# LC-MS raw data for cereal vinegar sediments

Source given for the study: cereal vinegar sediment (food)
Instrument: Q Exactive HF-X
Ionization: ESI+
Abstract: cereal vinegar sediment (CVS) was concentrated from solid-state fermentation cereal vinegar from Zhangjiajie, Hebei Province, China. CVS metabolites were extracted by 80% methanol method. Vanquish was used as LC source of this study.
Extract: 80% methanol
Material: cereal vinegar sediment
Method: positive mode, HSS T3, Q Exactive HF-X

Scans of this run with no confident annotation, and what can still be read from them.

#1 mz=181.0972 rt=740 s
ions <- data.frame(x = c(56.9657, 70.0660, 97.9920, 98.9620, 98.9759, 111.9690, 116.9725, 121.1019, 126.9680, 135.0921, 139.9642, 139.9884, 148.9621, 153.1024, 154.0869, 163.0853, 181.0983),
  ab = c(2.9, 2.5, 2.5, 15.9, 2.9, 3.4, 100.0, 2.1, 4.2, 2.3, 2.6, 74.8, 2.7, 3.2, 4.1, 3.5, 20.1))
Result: Ion formula probably C9H13N2O2+. This spectrum alone may not be enough to confirm it. Some main peaks are unassigned, so the spectrum may be mixed.

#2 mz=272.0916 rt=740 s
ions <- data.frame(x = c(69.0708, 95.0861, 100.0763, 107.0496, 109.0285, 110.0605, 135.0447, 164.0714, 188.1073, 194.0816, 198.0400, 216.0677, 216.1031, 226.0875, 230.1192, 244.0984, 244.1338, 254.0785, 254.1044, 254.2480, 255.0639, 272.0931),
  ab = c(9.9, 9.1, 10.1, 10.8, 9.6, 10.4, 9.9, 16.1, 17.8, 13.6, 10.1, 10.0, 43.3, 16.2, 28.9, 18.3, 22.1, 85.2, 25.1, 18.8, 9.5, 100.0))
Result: Ion formula probably C15H14NO4+.

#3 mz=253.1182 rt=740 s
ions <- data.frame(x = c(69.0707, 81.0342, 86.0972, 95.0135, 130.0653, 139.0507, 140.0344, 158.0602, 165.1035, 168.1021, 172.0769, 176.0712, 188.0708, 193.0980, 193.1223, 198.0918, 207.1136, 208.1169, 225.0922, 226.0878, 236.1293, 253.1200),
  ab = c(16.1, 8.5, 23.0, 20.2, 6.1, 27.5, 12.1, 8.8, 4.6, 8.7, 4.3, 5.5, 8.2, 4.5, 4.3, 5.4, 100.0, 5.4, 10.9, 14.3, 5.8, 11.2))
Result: Likely formula C12H16N2O4 ([M+H]+, ion C12H17N2O4+). A better scan would help confirm this.
Annotated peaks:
- m/z 253.1200 precursor
- m/z 207.1136 C11H15N2O2+
- m/z 193.0980 C10H13N2O2+
- m/z 188.0708 C11H10NO2+
- m/z 176.0712 C10H10NO2+
- m/z 172.0769 C11H10NO+
- m/z 168.1021 C9H14NO2+
- m/z 165.1035 C9H13N2O+
- m/z 158.0602 C10H8NO+
- m/z 140.0344 C6H6NO3+
- m/z 139.0507 C6H7N2O2+
- m/z 130.0653 C9H8N+
- m/z 95.0135 C5H3O2+
- m/z 86.0972 C5H12N+
- m/z 81.0342 C5H5O+
- m/z 69.0707 C5H9+
Candidates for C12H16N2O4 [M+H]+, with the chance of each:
- 0.13 CCC(C)C(NC(=O)c1ncccc1O)C(=O)O
- 0.87 none of these

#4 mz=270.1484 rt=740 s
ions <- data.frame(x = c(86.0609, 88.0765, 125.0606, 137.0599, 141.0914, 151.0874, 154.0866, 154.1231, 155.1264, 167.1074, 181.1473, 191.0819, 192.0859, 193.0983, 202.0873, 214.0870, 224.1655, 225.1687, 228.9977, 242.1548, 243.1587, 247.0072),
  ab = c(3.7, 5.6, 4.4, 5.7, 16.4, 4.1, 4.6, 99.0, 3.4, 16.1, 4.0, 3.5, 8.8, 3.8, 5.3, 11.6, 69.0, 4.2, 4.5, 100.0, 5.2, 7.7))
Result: Losses from the precursor: CO to 242.1548, C4H8 to 214.0870. Low-mass fragments fit 154.1231 C9H16NO+, 141.0914 C8H13O2+, 88.0765 C4H10NO+.

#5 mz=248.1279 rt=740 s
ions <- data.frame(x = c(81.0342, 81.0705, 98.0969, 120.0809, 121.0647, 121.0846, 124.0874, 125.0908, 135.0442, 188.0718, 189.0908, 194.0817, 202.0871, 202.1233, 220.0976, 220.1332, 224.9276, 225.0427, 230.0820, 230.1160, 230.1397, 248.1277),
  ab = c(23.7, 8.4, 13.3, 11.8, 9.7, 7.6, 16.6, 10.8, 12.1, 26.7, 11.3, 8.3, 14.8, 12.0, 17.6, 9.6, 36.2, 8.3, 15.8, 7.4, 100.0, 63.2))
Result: Composition C14H18NO3+; not identified further. A better scan would help confirm this.

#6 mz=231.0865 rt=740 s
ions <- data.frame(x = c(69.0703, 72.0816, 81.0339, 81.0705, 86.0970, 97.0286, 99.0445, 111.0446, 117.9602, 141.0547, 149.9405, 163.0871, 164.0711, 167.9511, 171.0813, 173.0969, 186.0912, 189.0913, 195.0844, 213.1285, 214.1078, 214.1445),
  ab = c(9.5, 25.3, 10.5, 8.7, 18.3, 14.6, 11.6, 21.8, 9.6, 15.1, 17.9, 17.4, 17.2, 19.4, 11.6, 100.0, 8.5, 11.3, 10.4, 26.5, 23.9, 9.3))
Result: Losses from the precursor: C5H8O4 to 99.0445. Low-mass fragments fit 111.0446 C6H7O2+, 99.0445 C5H7O2+, 97.0286 C5H5O2+, 81.0705 C6H9+, 81.0339 C5H5O+, 72.0816 C4H10N+, 69.0703 C5H9+.

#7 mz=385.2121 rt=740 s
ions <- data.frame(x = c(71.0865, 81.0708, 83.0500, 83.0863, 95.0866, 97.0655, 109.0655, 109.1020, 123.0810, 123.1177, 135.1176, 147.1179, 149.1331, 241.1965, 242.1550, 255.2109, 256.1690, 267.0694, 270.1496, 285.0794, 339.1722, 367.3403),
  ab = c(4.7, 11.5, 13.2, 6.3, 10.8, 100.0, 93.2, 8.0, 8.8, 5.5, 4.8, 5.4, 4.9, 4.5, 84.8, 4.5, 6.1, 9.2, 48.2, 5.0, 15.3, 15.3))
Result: Ion formula probably C22H29N2O4+.
Annotated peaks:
- m/z 339.1722 C20H23N2O3+
- m/z 270.1496 C17H20NO2+
- m/z 255.2109 C19H27+
- m/z 242.1550 C16H20NO+
- m/z 241.1965 C18H25+
- m/z 149.1331 C11H17+
- m/z 147.1179 C11H15+
- m/z 135.1176 C10H15+
- m/z 123.1177 C9H15+
- m/z 123.0810 C8H11O+
- m/z 109.1020 C8H13+
- m/z 109.0655 C7H9O+
- m/z 97.0655 C6H9O+
- m/z 95.0866 C7H11+
- m/z 83.0863 C6H11+
- m/z 83.0500 C5H7O+
- m/z 81.0708 C6H9+
- m/z 71.0865 C5H11+

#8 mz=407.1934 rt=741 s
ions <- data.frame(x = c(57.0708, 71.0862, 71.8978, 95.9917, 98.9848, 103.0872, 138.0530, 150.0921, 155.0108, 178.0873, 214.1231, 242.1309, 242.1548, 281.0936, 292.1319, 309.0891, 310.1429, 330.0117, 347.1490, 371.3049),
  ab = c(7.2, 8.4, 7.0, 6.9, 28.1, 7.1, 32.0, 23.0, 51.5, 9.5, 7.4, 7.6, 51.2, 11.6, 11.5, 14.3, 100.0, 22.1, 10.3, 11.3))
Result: Low-mass fragments fit 150.0921 C9H12NO+, 103.0872 C4H11N2O+, 71.0862 C5H11+, 57.0708 C4H9+.
